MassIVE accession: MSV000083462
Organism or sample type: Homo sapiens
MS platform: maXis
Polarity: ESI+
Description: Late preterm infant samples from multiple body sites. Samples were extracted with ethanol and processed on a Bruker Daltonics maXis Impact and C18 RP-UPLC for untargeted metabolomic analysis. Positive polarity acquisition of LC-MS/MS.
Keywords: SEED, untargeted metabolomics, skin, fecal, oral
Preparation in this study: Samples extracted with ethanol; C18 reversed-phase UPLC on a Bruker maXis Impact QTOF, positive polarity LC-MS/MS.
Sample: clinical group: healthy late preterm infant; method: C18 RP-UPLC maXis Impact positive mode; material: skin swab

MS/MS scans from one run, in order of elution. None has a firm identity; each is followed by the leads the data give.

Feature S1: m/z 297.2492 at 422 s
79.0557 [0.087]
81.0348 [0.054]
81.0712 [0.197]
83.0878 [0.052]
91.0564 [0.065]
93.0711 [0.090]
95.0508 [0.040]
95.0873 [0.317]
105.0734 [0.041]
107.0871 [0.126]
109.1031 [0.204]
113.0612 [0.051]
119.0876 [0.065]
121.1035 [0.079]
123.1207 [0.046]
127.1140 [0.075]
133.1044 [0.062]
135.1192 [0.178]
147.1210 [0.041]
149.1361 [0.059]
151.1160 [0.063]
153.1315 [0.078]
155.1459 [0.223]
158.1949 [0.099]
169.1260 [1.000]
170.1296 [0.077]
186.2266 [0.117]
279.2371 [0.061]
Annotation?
Small ions: 95.0873 C7H11+, 93.0711 C7H9+, 81.0712 C6H9+, 79.0557 C6H7+. No confident formula. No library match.

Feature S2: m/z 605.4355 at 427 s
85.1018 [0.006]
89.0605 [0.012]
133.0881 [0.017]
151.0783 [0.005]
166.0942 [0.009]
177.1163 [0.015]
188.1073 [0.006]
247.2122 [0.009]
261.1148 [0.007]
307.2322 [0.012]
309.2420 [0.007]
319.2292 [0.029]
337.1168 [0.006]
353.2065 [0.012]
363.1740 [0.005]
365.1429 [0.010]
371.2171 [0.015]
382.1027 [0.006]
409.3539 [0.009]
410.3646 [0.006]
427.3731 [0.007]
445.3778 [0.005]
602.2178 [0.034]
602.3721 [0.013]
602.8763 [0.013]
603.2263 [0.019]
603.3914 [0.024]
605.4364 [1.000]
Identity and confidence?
Small ions: 89.0605 C4H9O2+, 85.1018 C6H13+. Often a marker: 89.0605 (polyethylene glycol unit); isomers are possible. No confident formula. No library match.

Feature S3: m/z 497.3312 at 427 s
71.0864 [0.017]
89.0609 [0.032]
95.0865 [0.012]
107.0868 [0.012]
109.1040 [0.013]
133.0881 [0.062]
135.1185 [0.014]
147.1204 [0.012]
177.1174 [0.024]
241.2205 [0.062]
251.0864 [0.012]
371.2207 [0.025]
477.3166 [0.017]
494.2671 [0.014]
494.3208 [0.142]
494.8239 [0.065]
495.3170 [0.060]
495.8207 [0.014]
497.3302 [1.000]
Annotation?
Small ions: 135.1185 C10H15+, 107.0868 C8H11+, 95.0865 C7H11+, 89.0609 C4H9O2+, 71.0864 C5H11+. Often a marker: 89.0609 (polyethylene glycol unit); isomers are possible. No confident formula. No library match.

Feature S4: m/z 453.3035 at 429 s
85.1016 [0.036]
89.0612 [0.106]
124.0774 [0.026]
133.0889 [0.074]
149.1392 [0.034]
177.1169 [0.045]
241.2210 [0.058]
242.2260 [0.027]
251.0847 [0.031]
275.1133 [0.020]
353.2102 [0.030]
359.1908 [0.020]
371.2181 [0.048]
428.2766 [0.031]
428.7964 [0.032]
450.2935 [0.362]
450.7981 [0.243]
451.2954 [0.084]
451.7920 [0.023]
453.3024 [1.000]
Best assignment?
Tentative composition C22H45O9+. The call may need more than this one scan.

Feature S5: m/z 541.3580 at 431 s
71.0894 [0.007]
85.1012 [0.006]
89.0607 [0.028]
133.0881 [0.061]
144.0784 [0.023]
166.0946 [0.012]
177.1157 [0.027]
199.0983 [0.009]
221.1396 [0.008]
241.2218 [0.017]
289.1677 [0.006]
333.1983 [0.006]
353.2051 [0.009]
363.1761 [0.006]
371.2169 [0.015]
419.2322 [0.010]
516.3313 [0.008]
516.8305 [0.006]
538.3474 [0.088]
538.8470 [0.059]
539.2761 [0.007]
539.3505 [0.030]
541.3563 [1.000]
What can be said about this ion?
Small ions: 89.0607 C4H9O2+, 85.1012 C6H13+. Often a marker: 89.0607 (polyethylene glycol unit); isomers are possible. No confident formula. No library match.

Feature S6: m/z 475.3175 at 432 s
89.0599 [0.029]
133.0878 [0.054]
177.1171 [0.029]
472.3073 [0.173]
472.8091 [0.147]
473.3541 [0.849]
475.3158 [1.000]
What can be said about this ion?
Tentative composition C27H43N2O5+. The call may need more than this one scan.

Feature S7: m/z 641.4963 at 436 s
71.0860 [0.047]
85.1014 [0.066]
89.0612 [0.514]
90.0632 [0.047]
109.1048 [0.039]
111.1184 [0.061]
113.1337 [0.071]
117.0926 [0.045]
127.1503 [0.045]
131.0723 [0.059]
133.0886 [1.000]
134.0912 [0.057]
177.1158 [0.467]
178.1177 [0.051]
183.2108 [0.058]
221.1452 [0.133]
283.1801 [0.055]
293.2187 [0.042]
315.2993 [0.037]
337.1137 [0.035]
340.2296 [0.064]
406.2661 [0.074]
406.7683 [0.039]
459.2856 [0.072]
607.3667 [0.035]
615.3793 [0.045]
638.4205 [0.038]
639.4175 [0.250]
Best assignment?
Small ions: 113.1337 C8H17+, 111.1184 C8H15+, 89.0612 C4H9O2+, 85.1014 C6H13+. Often a marker: 89.0612 (polyethylene glycol unit); isomers are possible. No confident formula. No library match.

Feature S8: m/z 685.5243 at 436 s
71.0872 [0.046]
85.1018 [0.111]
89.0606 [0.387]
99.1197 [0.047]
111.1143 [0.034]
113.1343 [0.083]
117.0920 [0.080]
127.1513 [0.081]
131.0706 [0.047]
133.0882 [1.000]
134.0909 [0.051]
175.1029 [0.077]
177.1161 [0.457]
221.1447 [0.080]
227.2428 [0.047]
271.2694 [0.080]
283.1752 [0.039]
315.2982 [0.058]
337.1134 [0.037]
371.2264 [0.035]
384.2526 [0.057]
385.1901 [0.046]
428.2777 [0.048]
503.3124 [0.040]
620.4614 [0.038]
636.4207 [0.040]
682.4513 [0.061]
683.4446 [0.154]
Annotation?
Small ions: 113.1343 C8H17+, 89.0606 C4H9O2+, 85.1018 C6H13+. Often a marker: 89.0606 (polyethylene glycol unit); isomers are possible. No confident formula. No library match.

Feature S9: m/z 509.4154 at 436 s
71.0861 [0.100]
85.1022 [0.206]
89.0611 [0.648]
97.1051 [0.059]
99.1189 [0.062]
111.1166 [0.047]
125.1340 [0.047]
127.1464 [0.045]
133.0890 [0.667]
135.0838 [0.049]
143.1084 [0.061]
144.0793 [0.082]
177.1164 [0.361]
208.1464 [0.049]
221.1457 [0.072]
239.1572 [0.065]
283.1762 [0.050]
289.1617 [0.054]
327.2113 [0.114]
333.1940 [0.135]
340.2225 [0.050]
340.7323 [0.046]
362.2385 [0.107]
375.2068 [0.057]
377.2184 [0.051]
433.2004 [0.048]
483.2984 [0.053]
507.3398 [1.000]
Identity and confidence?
Small ions: 143.1084 C8H15O2+, 89.0611 C4H9O2+, 85.1022 C6H13+, 71.0861 C5H11+. Often a marker: 89.0611 (polyethylene glycol unit); isomers are possible. No confident formula. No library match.

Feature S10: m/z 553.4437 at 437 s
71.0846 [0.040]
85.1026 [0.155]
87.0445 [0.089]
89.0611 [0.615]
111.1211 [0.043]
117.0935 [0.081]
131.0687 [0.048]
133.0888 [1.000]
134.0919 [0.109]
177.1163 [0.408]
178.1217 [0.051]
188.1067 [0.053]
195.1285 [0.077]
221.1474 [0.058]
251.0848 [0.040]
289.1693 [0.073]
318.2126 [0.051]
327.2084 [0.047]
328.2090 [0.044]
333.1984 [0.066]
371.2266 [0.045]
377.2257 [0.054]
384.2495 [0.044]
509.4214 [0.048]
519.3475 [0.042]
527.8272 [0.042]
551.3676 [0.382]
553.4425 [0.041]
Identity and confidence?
Tentative composition C28H61N2O8+. Another ion of the same compound would help confirm this. (p = 0.84).
Peaks: 71.0846 C5H11+; 85.1026 C6H13+; 87.0445 C4H7O2+; 131.0687 C6H11O3+; 188.1067 C12H14NO+; 221.1474 C9H21N2O4+; 509.4214 C26H57N2O7+; 553.4425 C28H61N2O8+ (precursor)

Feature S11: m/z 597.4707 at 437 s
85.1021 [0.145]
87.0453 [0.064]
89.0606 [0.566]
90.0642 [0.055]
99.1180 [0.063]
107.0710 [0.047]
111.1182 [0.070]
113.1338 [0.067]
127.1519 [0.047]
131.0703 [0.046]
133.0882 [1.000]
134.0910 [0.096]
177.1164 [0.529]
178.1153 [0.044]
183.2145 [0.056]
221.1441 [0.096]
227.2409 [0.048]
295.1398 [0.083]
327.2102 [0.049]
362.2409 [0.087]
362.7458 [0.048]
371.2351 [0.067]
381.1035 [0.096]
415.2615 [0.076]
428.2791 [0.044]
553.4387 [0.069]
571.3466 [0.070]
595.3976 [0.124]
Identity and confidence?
Small ions: 113.1338 C8H17+, 111.1182 C8H15+, 99.1180 C7H15+, 89.0606 C4H9O2+, 87.0453 C4H7O2+, 85.1021 C6H13+. Often a marker: 89.0606 (polyethylene glycol unit); isomers are possible. No confident formula. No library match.

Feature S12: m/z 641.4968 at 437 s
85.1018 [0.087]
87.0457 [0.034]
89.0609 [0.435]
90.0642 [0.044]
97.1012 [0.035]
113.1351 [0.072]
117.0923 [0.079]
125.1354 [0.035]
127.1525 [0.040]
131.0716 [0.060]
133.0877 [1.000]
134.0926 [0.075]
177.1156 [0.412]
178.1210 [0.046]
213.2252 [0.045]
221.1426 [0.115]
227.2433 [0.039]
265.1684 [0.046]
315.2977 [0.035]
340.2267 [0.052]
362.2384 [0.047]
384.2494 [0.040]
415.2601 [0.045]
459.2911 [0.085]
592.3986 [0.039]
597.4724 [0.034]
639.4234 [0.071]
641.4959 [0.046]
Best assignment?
Small ions: 89.0609 C4H9O2+, 85.1018 C6H13+. Often a marker: 89.0609 (polyethylene glycol unit); isomers are possible. No confident formula. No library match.

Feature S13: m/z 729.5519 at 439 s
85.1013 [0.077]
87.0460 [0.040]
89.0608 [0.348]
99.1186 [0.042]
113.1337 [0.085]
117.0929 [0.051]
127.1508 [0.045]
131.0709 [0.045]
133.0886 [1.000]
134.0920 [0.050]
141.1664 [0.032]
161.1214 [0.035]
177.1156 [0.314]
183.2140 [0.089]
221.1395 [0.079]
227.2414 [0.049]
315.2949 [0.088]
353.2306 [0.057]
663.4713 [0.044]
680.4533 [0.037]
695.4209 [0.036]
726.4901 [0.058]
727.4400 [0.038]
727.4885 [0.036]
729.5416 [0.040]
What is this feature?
Small ions: 113.1337 C8H17+, 89.0608 C4H9O2+, 85.1013 C6H13+. Often a marker: 89.0608 (polyethylene glycol unit); isomers are possible. No confident formula. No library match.

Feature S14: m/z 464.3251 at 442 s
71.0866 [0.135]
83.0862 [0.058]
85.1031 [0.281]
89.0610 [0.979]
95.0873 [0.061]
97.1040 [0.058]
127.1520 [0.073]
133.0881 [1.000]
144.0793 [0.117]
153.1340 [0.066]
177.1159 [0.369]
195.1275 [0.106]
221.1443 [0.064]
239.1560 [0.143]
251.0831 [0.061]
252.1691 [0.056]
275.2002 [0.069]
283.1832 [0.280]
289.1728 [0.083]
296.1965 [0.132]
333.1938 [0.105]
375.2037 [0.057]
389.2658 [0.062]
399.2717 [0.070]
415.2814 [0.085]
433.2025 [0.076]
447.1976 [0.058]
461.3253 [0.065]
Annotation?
Small ions: 95.0873 C7H11+, 89.0610 C4H9O2+, 85.1031 C6H13+, 83.0862 C6H11+, 71.0866 C5H11+. Often a marker: 89.0610 (polyethylene glycol unit); isomers are possible. No confident formula. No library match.

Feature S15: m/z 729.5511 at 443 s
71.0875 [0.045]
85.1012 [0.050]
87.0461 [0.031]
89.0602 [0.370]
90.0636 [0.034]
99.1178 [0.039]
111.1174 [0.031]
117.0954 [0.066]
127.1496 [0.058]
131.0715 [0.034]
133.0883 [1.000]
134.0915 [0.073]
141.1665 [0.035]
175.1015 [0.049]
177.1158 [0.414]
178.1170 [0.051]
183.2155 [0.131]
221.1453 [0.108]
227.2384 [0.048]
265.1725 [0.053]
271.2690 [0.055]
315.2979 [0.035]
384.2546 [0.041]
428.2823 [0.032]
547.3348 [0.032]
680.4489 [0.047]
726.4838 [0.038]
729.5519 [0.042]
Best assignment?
Small ions: 127.1496 C9H19+, 89.0602 C4H9O2+, 85.1012 C6H13+. Often a marker: 89.0602 (polyethylene glycol unit); isomers are possible. No confident formula. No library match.

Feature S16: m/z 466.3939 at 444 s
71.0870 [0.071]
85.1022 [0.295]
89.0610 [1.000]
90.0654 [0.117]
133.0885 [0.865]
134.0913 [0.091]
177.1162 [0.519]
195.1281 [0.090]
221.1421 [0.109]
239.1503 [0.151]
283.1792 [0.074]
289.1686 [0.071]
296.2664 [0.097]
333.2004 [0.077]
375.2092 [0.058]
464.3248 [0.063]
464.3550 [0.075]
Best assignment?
Small ions: 89.0610 C4H9O2+, 85.1022 C6H13+, 71.0870 C5H11+. Often a marker: 89.0610 (polyethylene glycol unit); isomers are possible. No confident formula. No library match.

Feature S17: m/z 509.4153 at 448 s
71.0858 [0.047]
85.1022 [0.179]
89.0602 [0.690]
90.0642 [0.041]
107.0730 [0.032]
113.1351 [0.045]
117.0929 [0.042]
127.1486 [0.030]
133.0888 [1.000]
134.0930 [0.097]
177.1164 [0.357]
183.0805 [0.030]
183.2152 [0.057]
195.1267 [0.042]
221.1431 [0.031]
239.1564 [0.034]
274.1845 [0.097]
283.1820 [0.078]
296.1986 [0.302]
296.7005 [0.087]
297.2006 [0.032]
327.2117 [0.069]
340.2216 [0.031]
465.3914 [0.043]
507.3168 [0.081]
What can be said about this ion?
Small ions: 89.0602 C4H9O2+, 85.1022 C6H13+. Often a marker: 89.0602 (polyethylene glycol unit); isomers are possible. No confident formula. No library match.

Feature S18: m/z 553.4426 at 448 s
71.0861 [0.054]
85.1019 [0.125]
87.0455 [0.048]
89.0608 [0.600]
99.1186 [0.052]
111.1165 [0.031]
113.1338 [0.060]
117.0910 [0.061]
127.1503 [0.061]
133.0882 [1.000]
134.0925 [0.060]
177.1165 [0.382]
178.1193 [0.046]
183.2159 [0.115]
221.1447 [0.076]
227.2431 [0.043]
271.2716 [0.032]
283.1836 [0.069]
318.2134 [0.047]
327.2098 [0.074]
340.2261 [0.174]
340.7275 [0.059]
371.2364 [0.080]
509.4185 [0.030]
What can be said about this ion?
Tentative composition C28H61N2O8+. Another ion of the same compound would help confirm this. (p = 0.78).
Peaks: 71.0861 C5H11+; 85.1019 C6H13+; 87.0455 C4H7O2+; 99.1186 C7H15+; 113.1338 C8H17+; 117.0910 C6H13O2+; 327.2098 C13H31N2O7+; 371.2364 C15H35N2O8+

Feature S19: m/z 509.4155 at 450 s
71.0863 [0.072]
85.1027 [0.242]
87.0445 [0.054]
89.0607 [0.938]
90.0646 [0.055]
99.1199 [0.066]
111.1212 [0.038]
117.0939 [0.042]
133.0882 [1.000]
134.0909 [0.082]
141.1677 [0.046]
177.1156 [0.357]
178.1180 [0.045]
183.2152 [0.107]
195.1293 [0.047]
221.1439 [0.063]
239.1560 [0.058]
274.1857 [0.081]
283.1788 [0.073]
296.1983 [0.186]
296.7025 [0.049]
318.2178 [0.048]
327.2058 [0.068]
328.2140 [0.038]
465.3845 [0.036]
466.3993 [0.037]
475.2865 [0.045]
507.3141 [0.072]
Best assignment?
Small ions: 89.0607 C4H9O2+, 87.0445 C4H7O2+, 85.1027 C6H13+, 71.0863 C5H11+. Often a marker: 89.0607 (polyethylene glycol unit); isomers are possible. No confident formula. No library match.
